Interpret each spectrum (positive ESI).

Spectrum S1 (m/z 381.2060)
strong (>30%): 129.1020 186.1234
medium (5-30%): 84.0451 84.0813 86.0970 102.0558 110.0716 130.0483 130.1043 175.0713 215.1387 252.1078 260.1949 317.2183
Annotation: Low-mass fragments fit 86.0970 C5H12N+, 84.0813 C5H10N+, 84.0451 C4H6NO+. Often a marker: 86.0970 (leucine or isoleucine immonium); isomers are possible. No confident formula. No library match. It comes off at 3.5 min.

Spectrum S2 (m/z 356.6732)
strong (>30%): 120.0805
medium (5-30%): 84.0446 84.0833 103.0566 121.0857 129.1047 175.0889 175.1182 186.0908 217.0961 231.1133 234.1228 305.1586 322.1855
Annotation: Low-mass fragments fit 120.0805 C8H10N+, 84.0446 C4H6NO+. Often a marker: 120.0805 (phenylalanine immonium); isomers are possible. No confident formula. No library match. It comes off at 3.5 min.

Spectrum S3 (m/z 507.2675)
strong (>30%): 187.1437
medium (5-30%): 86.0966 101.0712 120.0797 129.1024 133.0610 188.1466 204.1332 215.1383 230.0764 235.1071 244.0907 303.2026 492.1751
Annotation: Low-mass fragments fit 129.1024 C6H13N2O+, 101.0712 C4H9N2O+, 86.0966 C5H12N+. No confident formula. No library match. It comes off at 3.5 min.

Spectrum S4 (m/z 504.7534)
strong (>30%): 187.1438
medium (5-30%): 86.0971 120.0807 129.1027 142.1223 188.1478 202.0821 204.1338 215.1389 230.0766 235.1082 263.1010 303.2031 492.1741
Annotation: Low-mass fragments fit 129.1027 C6H13N2O+, 120.0807 C8H10N+, 86.0971 C5H12N+. No confident formula. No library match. It comes off at 3.5 min.

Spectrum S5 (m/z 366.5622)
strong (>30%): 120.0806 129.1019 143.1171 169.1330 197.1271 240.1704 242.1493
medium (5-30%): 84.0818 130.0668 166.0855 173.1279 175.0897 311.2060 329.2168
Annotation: Low-mass fragments fit 120.0806 C8H10N+. Often a marker: 120.0806 (phenylalanine immonium); isomers are possible. No confident formula. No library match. It comes off at 3.5 min.

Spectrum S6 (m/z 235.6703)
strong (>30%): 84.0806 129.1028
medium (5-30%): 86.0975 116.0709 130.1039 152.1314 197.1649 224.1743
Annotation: No confident formula. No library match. It comes off at 3.5 min.

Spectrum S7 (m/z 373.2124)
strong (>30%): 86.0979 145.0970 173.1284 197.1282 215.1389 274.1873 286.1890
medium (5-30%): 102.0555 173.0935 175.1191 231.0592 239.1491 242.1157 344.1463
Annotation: Low-mass fragments fit 173.1284 C8H17N2O2+, 145.0970 C6H13N2O2+, 102.0555 C4H8NO2+. No confident formula. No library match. It comes off at 3.5 min.

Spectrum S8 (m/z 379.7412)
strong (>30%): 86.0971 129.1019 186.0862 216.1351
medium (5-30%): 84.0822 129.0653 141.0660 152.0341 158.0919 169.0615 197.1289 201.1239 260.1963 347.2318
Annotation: Low-mass fragments fit 158.0919 C6H12N3O2+, 141.0660 C6H9N2O2+, 129.0653 C5H9N2O2+, 86.0971 C5H12N+. Often a marker: 86.0971 (leucine or isoleucine immonium); isomers are possible. No confident formula. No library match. It comes off at 3.5 min.

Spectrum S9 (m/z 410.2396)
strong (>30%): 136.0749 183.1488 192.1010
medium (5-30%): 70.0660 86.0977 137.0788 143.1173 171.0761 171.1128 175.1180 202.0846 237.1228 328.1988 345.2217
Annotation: Low-mass fragments fit 171.1128 C8H15N2O2+, 171.0761 C7H11N2O3+. No confident formula. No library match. It comes off at 3.5 min.

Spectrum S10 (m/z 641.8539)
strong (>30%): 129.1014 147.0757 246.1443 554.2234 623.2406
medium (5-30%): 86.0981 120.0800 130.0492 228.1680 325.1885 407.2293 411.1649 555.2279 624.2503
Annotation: Low-mass fragments fit 147.0757 C5H11N2O3+, 130.0492 C5H8NO3+, 120.0800 C8H10N+. Often a marker: 120.0800 (phenylalanine immonium); isomers are possible. No confident formula. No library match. It comes off at 3.6 min.

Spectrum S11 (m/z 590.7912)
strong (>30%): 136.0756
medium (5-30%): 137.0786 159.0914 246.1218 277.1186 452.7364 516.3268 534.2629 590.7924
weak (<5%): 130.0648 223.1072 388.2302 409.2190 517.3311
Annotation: Low-mass fragments fit 159.0914 C10H11N2+, 136.0756 C8H10NO+. Often a marker: 136.0756 (tyrosine immonium); isomers are possible. No confident formula. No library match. It comes off at 3.6 min.

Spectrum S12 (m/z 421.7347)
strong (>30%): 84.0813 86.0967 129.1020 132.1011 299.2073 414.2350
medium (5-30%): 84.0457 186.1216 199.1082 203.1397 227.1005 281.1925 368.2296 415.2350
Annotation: Low-mass fragments fit 86.0967 C5H12N+, 84.0813 C5H10N+. Often a marker: 86.0967 (leucine or isoleucine immonium), 84.0813 (lysine or pipecolate immonium); isomers are possible. No confident formula. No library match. It comes off at 3.6 min.

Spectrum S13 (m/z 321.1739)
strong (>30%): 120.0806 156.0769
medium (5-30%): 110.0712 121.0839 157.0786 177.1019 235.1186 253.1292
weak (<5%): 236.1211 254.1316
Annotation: Low-mass fragments fit 120.0806 C8H10N+, 110.0712 C5H8N3+. Often a marker: 120.0806 (phenylalanine immonium), 110.0712 (histidine immonium); isomers are possible. No confident formula. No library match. It comes off at 3.6 min.

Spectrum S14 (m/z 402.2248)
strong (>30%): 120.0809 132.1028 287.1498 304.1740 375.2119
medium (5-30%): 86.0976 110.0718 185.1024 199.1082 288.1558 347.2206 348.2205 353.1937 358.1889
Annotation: Low-mass fragments fit 120.0809 C8H10N+. Often a marker: 120.0809 (phenylalanine immonium); isomers are possible. No confident formula. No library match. It comes off at 3.7 min.

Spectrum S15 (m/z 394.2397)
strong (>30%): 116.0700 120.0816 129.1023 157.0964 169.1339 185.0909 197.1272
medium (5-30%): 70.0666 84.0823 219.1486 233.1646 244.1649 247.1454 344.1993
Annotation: Low-mass fragments fit 169.1339 C9H17N2O+, 129.1023 C6H13N2O+, 116.0700 C5H10NO2+. No confident formula. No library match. It comes off at 3.7 min.

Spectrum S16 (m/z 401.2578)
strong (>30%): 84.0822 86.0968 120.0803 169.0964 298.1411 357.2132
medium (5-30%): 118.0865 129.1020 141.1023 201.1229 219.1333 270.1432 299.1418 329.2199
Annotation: Low-mass fragments fit 141.1023 C7H13N2O+, 120.0803 C8H10N+, 118.0865 C5H12NO2+, 86.0968 C5H12N+. Often a marker: 120.0803 (phenylalanine immonium), 86.0968 (leucine or isoleucine immonium); isomers are possible. No confident formula. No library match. It comes off at 3.7 min.

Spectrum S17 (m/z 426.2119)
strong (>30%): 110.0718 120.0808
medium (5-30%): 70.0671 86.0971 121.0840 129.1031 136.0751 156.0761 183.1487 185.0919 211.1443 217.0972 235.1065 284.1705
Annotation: Low-mass fragments fit 156.0761 C6H10N3O2+, 120.0808 C8H10N+, 86.0971 C5H12N+. Often a marker: 120.0808 (phenylalanine immonium); isomers are possible. No confident formula. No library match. It comes off at 3.7 min.

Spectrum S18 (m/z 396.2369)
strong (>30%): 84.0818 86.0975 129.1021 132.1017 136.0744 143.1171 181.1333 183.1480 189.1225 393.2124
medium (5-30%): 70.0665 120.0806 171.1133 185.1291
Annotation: Low-mass fragments fit 129.1021 C6H13N2O+, 120.0806 C8H10N+. Often a marker: 120.0806 (phenylalanine immonium); isomers are possible. No confident formula. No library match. It comes off at 3.8 min.

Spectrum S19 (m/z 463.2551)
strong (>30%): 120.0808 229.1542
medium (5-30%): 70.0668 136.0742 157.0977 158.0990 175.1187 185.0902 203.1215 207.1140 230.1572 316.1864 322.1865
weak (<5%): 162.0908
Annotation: Ion C23H35N4O6+, likely [M+H]+ of C23H34N4O6; structure open. It comes off at 3.8 min.
Annotated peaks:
316.1864 = C14H26N3O5+
229.1542 = C11H21N2O3+
175.1187 = C6H15N4O2+
162.0908 = C10H12NO+
157.0977 = C7H13N2O2+
120.0808 = C8H10N+
Candidates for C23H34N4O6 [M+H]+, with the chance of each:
CCC(C)C(NC(=O)C1CCCN1C(=O)C(CO)NC(=O)C(N)Cc1ccccc1)C(=O)O (in silico) 0.05
CCC(C)C(NC(=O)C1CCCN1C(=O)C(Cc1ccccc1)NC(=O)C(N)CO)C(=O)O (in silico) 0.05
CCC(C)C(NC(=O)C1CCCN1C(=O)C(Cc1ccc(O)cc1)NC(=O)C(C)N)C(=O)O (in silico) 0.03
none of these 0.87

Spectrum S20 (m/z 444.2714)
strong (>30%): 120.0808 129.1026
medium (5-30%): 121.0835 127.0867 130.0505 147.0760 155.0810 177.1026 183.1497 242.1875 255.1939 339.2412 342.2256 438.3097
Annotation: Low-mass fragments fit 147.0760 C5H11N2O3+, 130.0505 C5H8NO3+, 129.1026 C6H13N2O+, 127.0867 C6H11N2O+, 120.0808 C8H10N+. Often a marker: 120.0808 (phenylalanine immonium); isomers are possible. No confident formula. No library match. It comes off at 3.8 min.

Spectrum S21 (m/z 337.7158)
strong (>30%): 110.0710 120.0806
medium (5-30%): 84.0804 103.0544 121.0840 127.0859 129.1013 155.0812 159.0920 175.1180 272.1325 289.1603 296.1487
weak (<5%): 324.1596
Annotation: Low-mass fragments fit 120.0806 C8H10N+, 110.0710 C5H8N3+, 103.0544 C8H7+, 84.0804 C5H10N+. Often a marker: 120.0806 (phenylalanine immonium), 110.0710 (histidine immonium); isomers are possible. No confident formula. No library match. It comes off at 3.8 min.

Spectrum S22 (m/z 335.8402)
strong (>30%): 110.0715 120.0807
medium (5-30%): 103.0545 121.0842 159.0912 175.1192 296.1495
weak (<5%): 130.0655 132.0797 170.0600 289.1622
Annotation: Low-mass fragments fit 120.0807 C8H10N+, 103.0545 C8H7+. Often a marker: 120.0807 (phenylalanine immonium); isomers are possible. No confident formula. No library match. It comes off at 3.9 min.

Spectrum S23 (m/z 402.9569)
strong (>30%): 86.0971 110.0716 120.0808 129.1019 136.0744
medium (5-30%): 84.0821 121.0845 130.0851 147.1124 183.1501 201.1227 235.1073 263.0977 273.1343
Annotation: Low-mass fragments fit 147.1124 C6H15N2O2+, 120.0808 C8H10N+, 86.0971 C5H12N+. Often a marker: 120.0808 (phenylalanine immonium), 86.0971 (leucine or isoleucine immonium); isomers are possible. No confident formula. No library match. It comes off at 3.9 min.

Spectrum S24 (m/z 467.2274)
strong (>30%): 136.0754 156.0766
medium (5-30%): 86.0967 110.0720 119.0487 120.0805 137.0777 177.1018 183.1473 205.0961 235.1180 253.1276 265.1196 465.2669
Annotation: Low-mass fragments fit 156.0766 C6H10N3O2+, 120.0805 C8H10N+, 86.0967 C5H12N+. Often a marker: 120.0805 (phenylalanine immonium); isomers are possible. No confident formula. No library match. It comes off at 3.9 min.

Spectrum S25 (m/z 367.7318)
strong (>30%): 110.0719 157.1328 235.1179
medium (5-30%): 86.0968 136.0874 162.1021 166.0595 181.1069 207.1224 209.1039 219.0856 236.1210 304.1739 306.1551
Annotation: Low-mass fragments fit 162.1021 C9H12N3+, 86.0968 C5H12N+. Often a marker: 86.0968 (leucine or isoleucine immonium); isomers are possible. No confident formula. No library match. It comes off at 3.9 min.

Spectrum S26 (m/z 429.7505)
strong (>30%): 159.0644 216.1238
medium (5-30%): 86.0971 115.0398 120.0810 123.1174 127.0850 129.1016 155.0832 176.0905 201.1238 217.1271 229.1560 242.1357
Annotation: Low-mass fragments fit 123.1174 C9H15+, 120.0810 C8H10N+, 86.0971 C5H12N+. Often a marker: 120.0810 (phenylalanine immonium); isomers are possible. No confident formula. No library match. It comes off at 3.9 min.

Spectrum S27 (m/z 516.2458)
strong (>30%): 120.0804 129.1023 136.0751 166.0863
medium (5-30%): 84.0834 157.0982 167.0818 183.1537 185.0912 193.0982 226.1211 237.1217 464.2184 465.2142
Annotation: Best ion formula, uncertain: C25H34N5O7+. It comes off at 4.0 min.
Annotated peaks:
226.1211 = C13H14N4+•
185.0912 = C8H13N2O3+
167.0818 = C8H11N2O2+
166.0863 = C9H12NO2+
136.0751 = C8H10NO+
129.1023 = C6H13N2O+
120.0804 = C8H10N+

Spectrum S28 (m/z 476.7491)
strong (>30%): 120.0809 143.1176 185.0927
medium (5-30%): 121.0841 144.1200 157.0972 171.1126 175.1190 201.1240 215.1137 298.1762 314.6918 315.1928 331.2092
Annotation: Low-mass fragments fit 157.0972 C7H13N2O2+, 120.0809 C8H10N+. Often a marker: 120.0809 (phenylalanine immonium); isomers are possible. No confident formula. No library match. It comes off at 4.0 min.

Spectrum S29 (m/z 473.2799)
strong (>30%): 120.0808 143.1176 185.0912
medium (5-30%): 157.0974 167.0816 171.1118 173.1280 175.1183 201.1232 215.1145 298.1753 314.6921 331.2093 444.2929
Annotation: Low-mass fragments fit 167.0816 C8H11N2O2+, 157.0974 C7H13N2O2+, 120.0808 C8H10N+. Often a marker: 120.0808 (phenylalanine immonium); isomers are possible. No confident formula. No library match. It comes off at 4.0 min.

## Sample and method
Source given for the study: food metagenome
Acquired on: maXis
Sample: method: dilution 5x; material: langostino
Data set: GFOP - subsets - Qemistree
Repository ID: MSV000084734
